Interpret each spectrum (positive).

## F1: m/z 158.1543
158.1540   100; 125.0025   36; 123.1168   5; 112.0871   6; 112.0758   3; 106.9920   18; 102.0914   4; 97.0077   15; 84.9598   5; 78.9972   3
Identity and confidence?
Ion formula probably C9H20NO+. This scan alone may not settle the call. Eluted at 0.9 min.

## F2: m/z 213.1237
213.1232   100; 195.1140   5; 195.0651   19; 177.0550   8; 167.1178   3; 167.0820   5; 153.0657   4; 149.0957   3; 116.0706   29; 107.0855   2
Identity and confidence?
Likely formula C10H16N2O3 ([M+H]+, ion C10H17N2O3+). Likely class: Carboxylic acids and derivatives. Confidence 0.86. Eluted at 0.9 min.
Assigned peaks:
  m/z 107.0855 C8H11+ (C2H6N2O3 lost)
  m/z 116.0706 C5H10NO2+ (C5H7NO lost)
  m/z 153.0657 C7H9N2O2+ (C3H8O lost)
  m/z 167.0820 C8H11N2O2+ (C2H6O lost)
  m/z 167.1178 C9H15N2O+ (CH2O2 lost)
  m/z 213.1232 C10H17N2O3+ precursor
Ranked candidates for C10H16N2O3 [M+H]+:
  Pro-Pro, O=C(O)C1CCCN1C(=O)C1CCCN1: 0.24
  none of these: 0.76

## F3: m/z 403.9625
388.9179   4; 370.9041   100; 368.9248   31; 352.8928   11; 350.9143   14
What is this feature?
Likely inorganic or metal-containing ion. Confidence 0.80. Eluted at 0.9 min.

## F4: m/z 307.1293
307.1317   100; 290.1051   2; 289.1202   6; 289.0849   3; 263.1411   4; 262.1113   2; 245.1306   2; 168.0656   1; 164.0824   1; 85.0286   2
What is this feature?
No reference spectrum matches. No confident formula. Fragments with one fitting formula: 168.0656 C8H10NO3+, 85.0286 C4H5O2+. Eluted at 1.0 min.

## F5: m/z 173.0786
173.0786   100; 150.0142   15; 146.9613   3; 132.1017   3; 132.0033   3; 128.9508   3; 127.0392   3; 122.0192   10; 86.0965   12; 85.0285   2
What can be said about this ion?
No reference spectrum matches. No confident formula. Fragments with one fitting formula: 127.0392 C6H7O3+. Eluted at 1.0 min.

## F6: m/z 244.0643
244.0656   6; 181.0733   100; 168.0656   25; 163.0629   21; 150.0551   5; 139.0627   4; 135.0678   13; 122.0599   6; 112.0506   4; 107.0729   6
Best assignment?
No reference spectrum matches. Ranked ion formulas (unconfirmed): C10H14NO4S+ 0.54. The first would be C10H13NO4S as [M+H]+. Assuming C10H14NO4S+: main product ions: 168.0656 C8H10NO3+, 150.0551 C8H8NO2+, 122.0599 C7H8NO+. Eluted at 1.0 min.

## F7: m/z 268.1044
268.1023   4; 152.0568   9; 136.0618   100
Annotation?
[M+H]+ of C10H13N5O4, probably Adenosine, Nc1ncnc2c1ncn2C1OC(CO)C(O)C1O. Likely class: Purine nucleosides. Confidence 0.71. Eluted at 1.0 min.
Assigned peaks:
  m/z 136.0618 C5H6N5+ protonated adenine
  m/z 152.0568 C5H6N5O+ (C5H8O3 lost)
  m/z 268.1023 C10H14N5O4+ precursor
Ranked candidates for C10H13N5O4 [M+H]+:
  Adenosine, Nc1ncnc2c1ncn2C1OC(CO)C(O)C1O: 0.71
  none of these: 0.29

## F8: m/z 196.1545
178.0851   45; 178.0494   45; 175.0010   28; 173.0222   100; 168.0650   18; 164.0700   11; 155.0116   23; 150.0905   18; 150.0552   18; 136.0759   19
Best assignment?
Ion formula probably C8H22NO4+. This scan alone may not settle the call. Eluted at 1.0 min.

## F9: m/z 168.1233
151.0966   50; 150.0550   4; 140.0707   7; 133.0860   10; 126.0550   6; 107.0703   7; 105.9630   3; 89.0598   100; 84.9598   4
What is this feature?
[M+NH4]+ of C6H14O4, probably Triethylene glycol, OCCOCCOCCO. Likely class: Organooxygen compounds. Confidence 0.81. Eluted at 1.0 min.
Assigned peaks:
  m/z 89.0598 C4H9O2+ from *CCOCCO
  m/z 107.0703 C4H11O3+ from *OCCOCCO
  m/z 151.0966 C6H15O4+ (NH3 lost)
Ranked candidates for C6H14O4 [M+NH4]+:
  Triethylene glycol, OCCOCCOCCO: 0.81
  none of these: 0.19

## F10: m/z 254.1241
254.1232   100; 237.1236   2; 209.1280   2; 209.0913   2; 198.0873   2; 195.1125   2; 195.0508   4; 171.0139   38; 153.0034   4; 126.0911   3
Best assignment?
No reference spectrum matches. No confident formula. Losses from the precursor: C3H9N to 195.0508. Eluted at 1.0 min.

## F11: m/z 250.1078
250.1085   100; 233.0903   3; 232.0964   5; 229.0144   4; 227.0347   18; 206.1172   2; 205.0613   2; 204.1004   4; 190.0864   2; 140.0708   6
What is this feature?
Composition C13H16NO4+; not identified further. This scan alone may not settle the call. Eluted at 1.1 min.

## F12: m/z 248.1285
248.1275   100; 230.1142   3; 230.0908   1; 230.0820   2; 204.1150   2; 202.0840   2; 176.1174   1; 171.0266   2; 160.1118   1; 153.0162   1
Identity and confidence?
Likely formula C14H17NO3 ([M+H]+, ion C14H18NO3+). Eluted at 1.1 min.

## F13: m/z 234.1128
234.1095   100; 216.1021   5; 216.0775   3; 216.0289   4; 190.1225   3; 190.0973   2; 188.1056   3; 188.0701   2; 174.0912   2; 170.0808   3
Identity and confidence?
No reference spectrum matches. No confident formula. Losses from the precursor: H2O to 216.1021, CO2 to 190.1225, C2H6O to 188.0701, C2H4O2 to 174.0912. Eluted at 1.1 min.

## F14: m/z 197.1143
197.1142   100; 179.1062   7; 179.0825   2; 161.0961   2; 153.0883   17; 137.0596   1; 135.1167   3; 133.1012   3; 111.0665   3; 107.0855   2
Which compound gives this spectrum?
Likely formula C7H12N6O ([M+H]+, ion C7H13N6O+). This scan alone may not settle the call. Confidence 0.81. Eluted at 1.1 min.
Assigned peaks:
  m/z 111.0665 C4H7N4+ (C3H6N2O lost)
  m/z 197.1142 C7H13N6O+ precursor
Ranked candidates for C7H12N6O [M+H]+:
  6-morpholin-4-yl-1,3,5-triazine-2,4-diamine, Nc1nc(N)nc(N2CCOCC2)n1: 0.11
  none of these: 0.89

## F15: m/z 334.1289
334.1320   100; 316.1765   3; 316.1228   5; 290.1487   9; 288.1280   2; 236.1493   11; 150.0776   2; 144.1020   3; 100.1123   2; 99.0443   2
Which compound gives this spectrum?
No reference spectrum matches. No confident formula. Fragments with one fitting formula: 150.0776 C6H8N5+, 144.1020 C7H14NO2+, 100.1123 C6H14N+, 99.0443 C5H7O2+. Eluted at 1.1 min.

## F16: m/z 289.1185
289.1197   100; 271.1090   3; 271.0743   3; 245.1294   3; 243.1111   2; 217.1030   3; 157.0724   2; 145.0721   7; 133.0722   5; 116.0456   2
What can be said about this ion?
Ion formula probably C15H17N2O4+. This scan alone may not settle the call. Eluted at 1.2 min.

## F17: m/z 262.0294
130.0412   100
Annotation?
[M+H]+ of C8H8FN3O4S; best candidate, uncertain: Emtricitabine carboxylic acid, Nc1nc(=O)n(C2CSC(C(=O)O)O2)cc1F. This scan alone may not settle the call. Confidence 0.53. Eluted at 1.2 min.
Assigned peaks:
  m/z 130.0412 C4H5FN3O+ (C4H4O3S lost)
Ranked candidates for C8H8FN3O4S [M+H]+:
  Emtricitabine carboxylic acid, Nc1nc(=O)n(C2CSC(C(=O)O)O2)cc1F: 0.53
  none of these: 0.47

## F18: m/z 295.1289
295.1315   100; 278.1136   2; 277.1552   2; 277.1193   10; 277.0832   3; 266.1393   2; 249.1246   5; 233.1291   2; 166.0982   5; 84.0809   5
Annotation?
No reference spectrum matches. No confident formula. Fragments with one fitting formula: 84.0809 C5H10N+. Eluted at 1.3 min.

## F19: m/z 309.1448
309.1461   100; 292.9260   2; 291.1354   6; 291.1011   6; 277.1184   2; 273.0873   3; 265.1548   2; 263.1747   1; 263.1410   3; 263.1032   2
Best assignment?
Ion formula probably C15H21N2O5+. Eluted at 1.3 min.

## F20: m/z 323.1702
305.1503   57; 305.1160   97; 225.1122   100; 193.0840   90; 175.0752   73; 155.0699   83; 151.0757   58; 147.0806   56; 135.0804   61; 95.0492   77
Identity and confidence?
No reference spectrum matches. No confident formula. Fragments with one fitting formula: 95.0492 C6H7O+. Eluted at 1.3 min.

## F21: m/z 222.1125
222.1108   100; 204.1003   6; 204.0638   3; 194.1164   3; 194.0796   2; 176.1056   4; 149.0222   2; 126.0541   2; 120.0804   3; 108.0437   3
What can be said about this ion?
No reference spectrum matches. No confident formula. Losses from the precursor: CO to 194.1164. Fragments with one fitting formula: 120.0804 C8H10N+. Eluted at 1.4 min.

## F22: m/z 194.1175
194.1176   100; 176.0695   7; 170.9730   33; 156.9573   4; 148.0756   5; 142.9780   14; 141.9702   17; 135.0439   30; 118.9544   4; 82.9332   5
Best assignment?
Composition C11H16NO2+; not identified further. This scan alone may not settle the call. Eluted at 1.4 min.

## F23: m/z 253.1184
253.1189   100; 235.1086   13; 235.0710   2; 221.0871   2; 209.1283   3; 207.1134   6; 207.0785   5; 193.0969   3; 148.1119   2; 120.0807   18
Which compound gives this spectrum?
Likely formula C12H16N2O4 ([M+H]+, ion C12H17N2O4+). Confidence 0.77. Eluted at 1.4 min.
Assigned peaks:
  m/z 120.0807 C8H10N+ (C4H7NO4 lost)
  m/z 148.1119 C10H14N+ (C2H3NO4 lost)
  m/z 193.0969 C10H13N2O2+ (C2H4O2 lost)
  m/z 207.1134 C11H15N2O2+ (CH2O2 lost)
  m/z 209.1283 C11H17N2O2+ (CO2 lost)
  m/z 253.1189 C12H17N2O4+ precursor

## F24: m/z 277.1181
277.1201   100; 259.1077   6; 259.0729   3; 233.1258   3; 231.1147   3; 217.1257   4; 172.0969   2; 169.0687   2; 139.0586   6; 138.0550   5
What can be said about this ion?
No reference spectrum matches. No confident formula. Losses from the precursor: H2O to 259.1077. Fragments with one fitting formula: 138.0550 C7H8NO2+. Eluted at 1.4 min.

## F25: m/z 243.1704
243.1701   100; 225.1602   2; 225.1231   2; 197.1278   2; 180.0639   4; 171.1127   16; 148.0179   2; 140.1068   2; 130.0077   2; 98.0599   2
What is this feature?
Ion formula probably C12H23N2O3+. Confidence 0.65. Eluted at 1.4 min.
Assigned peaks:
  m/z 98.0599 C5H8NO+ (C7H15NO2 lost)
  m/z 140.1068 C8H14NO+ (C4H9NO2 lost)
  m/z 171.1127 C8H15N2O2+ (C4H8O lost)
  m/z 197.1278 C10H17N2O2+ (C2H6O lost)
  m/z 225.1602 C12H21N2O2+ (H2O lost)
  m/z 243.1701 C12H23N2O3+ precursor

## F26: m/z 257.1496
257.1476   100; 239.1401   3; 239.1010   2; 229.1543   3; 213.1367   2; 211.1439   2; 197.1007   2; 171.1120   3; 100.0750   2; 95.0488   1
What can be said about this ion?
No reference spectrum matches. No confident formula. Losses from the precursor: CO to 229.1543, CH2O2 to 211.1439. Fragments with one fitting formula: 95.0488 C6H7O+. Eluted at 1.4 min.

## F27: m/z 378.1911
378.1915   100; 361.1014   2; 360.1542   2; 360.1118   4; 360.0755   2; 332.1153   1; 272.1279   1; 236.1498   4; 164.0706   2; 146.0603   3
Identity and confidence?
Ion formula probably C20H28NO6+. This scan alone may not settle the call. Eluted at 1.5 min.

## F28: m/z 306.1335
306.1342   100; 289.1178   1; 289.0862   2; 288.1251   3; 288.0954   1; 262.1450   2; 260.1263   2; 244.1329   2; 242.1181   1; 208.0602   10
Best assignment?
Likely formula C16H19NO5 ([M+H]+, ion C16H20NO5+). Confidence 0.72. Eluted at 1.5 min.
Assigned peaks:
  m/z 208.0602 C10H10NO4+ (C6H10O lost)
  m/z 242.1181 C15H16NO2+ (CH2O2 + H2O lost)
  m/z 244.1329 C15H18NO2+ (CH2O3 lost)
  m/z 306.1342 C16H20NO5+ precursor
Ranked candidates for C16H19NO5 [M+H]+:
  CCCCC1(O)CC(=O)OCc2c1cc1n(c2=O)CCC1=O: 0.17
  none of these: 0.83

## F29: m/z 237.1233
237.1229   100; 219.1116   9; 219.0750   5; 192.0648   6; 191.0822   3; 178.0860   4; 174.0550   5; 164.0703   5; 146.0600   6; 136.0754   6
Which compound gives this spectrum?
Composition C12H17N2O3+; not identified further. Confidence 0.99. Eluted at 1.6 min.
Assigned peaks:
  m/z 136.0754 C8H10NO+ (C4H7NO2 lost)
  m/z 146.0600 C9H8NO+ (C3H9NO2 lost)
  m/z 164.0703 C9H10NO2+ (C3H7NO lost)
  m/z 174.0550 C10H8NO2+ (C2H9NO lost)
  m/z 178.0860 C10H12NO2+ (C2H5NO lost)
  m/z 191.0822 C10H11N2O2+ (C2H6O lost)
  m/z 192.0648 C10H10NO3+ (C2H7N lost)
  m/z 237.1229 C12H17N2O3+ precursor

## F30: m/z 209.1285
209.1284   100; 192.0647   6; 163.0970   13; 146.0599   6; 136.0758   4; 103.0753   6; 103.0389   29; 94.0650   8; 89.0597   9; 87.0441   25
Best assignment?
Ion formula probably C11H17N2O2+. Confidence 0.72. Eluted at 1.7 min.
Assigned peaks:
  m/z 87.0441 C4H7O2+ (C7H10N2 lost)
  m/z 94.0650 C6H8N+ (C5H9NO2 lost)
  m/z 103.0753 C5H11O2+ (C6H6N2 lost)
  m/z 136.0758 C8H10NO+ (C3H7NO lost)
  m/z 146.0599 C9H8NO+ (C2H9NO lost)
  m/z 209.1284 C11H17N2O2+ precursor

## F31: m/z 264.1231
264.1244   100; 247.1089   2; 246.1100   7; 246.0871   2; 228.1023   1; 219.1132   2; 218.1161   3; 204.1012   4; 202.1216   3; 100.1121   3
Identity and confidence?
Likely formula C14H17NO4 ([M+H]+, ion C14H18NO4+). Confidence 0.75. Eluted at 1.8 min.
Assigned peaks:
  m/z 100.1121 C6H14N+ (C8H4O4 lost)
  m/z 202.1216 C13H16NO+ (CH2O3 lost)
  m/z 204.1012 C12H14NO2+ (C2H4O2 lost)
  m/z 228.1023 C14H14NO2+ (2 H2O lost)
  m/z 264.1244 C14H18NO4+ precursor

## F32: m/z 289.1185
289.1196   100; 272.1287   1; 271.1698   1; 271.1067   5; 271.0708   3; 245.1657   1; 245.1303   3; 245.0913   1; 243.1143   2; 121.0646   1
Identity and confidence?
Likely formula C15H16N2O4 ([M+H]+, ion C15H17N2O4+). Confidence 0.72. Eluted at 2.0 min.
Assigned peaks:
  m/z 121.0646 C8H9O+ (C7H8N2O3 lost)
  m/z 245.0913 C13H13N2O3+ (C2H4O lost)
  m/z 271.1067 C15H15N2O3+ (H2O lost)
  m/z 289.1196 C15H17N2O4+ precursor
Ranked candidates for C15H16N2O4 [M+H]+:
  Apaziquone, Cn1c(C=CCO)c(CO)c2c1C(=O)C=C(N1CC1)C2=O: 0.42
  none of these: 0.58

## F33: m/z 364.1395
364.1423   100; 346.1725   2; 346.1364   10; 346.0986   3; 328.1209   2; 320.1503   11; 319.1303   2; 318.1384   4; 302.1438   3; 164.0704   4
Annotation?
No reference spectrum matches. No confident formula. Losses from the precursor: CO2 to 320.1503. Eluted at 2.0 min.

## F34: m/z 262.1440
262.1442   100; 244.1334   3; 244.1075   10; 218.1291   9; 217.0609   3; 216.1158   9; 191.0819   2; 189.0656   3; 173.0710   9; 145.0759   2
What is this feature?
Ion formula probably C15H20NO3+. Eluted at 2.0 min.

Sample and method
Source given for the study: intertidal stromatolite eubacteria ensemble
MS platform: Q Exactive
Setting: stromatolite barrage pool
Method: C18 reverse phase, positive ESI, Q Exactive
Material: pool water (dissolved organic matter)
Site: S5
Title: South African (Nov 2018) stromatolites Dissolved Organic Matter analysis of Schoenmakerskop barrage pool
